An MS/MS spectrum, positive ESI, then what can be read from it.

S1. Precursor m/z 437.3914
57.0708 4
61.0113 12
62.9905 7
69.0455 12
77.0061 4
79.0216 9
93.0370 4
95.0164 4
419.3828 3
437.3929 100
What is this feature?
Mass differences fit H2O to 419.3828. No formula scored well. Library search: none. RT 12.9 min.

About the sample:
Species named by the depositors: Water
Study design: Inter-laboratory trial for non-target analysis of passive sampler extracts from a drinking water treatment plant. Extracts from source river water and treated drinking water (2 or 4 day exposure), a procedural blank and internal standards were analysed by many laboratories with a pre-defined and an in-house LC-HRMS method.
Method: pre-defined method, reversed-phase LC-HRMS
Material: river water passive sampler extract
Repository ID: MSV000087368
